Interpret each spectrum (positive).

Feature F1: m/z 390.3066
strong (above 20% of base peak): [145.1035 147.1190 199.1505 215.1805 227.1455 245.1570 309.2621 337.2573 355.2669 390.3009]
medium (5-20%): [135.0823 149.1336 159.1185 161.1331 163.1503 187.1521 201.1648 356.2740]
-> Losses from the precursor: H2O + NH3 to 355.2669. Low-mass fragments fit 161.1331 C12H17+. No confident formula. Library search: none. Observed at 5.9 min.

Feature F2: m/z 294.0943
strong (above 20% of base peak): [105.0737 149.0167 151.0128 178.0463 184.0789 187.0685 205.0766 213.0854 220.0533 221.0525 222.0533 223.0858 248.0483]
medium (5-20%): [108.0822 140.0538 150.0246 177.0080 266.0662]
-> Tentatively CCOC(=O)c1cn(C2CC2)c2cc(F)c(F)cc2c1=O (C15H13F2NO3, [M+H]+). Much of the strong signal is not assigned to this ion. Observed at 6.0 min.

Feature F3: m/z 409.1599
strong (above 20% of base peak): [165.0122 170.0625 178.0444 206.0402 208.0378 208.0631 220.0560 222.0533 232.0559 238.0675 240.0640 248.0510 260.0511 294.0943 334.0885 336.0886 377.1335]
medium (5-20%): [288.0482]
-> Likely metal adduct ion. Estimated probability 0.68. Observed at 6.0 min.

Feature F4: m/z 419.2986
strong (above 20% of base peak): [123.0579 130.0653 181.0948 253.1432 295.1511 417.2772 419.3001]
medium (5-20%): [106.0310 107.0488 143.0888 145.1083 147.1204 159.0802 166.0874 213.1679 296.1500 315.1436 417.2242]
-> Low-mass fragments fit 130.0653 C9H8N+. No confident formula. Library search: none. Observed at 6.3 min.

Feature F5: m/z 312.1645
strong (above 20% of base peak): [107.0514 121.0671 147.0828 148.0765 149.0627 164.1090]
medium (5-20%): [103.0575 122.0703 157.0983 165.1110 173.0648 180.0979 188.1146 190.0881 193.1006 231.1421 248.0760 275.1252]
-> Candidate ion formulas, none certain: C16H26NO3S+, score 0.16. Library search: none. Observed at 6.3 min.

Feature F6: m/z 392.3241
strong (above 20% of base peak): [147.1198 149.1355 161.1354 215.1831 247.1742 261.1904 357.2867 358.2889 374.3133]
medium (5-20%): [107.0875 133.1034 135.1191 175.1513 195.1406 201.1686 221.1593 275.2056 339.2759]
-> Losses from the precursor: H2O to 374.3133, H2O + NH3 to 357.2867. Candidate ion formulas, none certain: C23H42N3O2+, score 0.21. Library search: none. Observed at 6.5 min.

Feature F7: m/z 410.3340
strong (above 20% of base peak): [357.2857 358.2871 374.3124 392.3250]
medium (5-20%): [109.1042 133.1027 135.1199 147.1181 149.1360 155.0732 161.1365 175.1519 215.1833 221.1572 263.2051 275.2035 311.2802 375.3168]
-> Losses from the precursor: H2O to 392.3250, 2 H2O to 374.3124. No confident formula. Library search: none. Observed at 6.5 min.

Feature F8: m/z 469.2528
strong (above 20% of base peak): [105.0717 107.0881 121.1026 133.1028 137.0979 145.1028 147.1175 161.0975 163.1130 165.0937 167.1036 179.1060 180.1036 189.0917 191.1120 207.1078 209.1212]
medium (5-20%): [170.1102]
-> Low-mass fragments fit 147.1175 C11H15+. No confident formula. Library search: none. Observed at 6.7 min.

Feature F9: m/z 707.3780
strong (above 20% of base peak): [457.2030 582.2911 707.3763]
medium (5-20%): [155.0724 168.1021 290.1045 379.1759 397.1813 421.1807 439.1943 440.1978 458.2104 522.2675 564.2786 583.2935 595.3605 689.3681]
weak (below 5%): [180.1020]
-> Losses from the precursor: H2O to 689.3681. Candidate ion formulas, none certain: C42H51N4O6+, score 0.08. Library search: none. Observed at 6.7 min.

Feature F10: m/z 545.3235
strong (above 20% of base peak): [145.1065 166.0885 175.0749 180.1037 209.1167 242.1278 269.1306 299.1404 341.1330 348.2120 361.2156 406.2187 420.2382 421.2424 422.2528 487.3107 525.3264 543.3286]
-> Ion formula probably C33H46NaO5+. Another ion of the same compound would help confirm this. Much of the strong signal is not assigned to this ion. Observed at 6.7 min.

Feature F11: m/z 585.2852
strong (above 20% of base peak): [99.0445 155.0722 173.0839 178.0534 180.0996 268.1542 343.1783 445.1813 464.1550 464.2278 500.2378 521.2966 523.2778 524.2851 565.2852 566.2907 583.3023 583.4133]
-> No confident formula. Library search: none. Observed at 6.7 min.

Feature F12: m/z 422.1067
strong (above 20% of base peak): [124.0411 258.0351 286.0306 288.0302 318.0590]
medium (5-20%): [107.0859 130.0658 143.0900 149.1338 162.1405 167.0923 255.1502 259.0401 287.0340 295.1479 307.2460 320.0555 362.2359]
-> Low-mass fragments fit 130.0658 C9H8N+, 107.0859 C8H11+. Candidate ion formulas, none certain: C20H19ClF2N3O3+, score 0.14; C19H19F2N3O4P+, score 0.09. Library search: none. Observed at 6.9 min.

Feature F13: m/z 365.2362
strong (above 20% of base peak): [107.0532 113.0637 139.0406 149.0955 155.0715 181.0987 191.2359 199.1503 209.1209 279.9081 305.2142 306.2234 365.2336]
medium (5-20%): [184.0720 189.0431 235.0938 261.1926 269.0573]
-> Losses from the precursor: C2H4O2 to 305.2142. No confident formula. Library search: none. Observed at 7.0 min.

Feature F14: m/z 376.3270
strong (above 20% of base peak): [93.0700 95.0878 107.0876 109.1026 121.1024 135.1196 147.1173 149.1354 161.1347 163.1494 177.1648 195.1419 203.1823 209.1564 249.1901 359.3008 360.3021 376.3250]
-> Losses from the precursor: NH3 to 359.3008. Low-mass fragments fit 147.1173 C11H15+, 93.0700 C7H9+. No confident formula. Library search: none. Observed at 7.2 min.

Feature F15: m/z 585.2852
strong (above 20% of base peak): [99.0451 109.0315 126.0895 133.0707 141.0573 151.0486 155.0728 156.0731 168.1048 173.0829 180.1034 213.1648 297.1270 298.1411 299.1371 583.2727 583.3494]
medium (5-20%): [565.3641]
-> Low-mass fragments fit 99.0451 C5H7O2+. No confident formula. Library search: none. Observed at 7.2 min.

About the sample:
Organisms in the study include: Homo sapiens, Rattus norvegicus
MS platform: maXis
Preparation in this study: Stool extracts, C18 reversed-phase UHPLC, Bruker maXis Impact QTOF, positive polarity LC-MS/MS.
Material: stool
Method: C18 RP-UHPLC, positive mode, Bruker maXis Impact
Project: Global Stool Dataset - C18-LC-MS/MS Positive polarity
Keywords: Stool
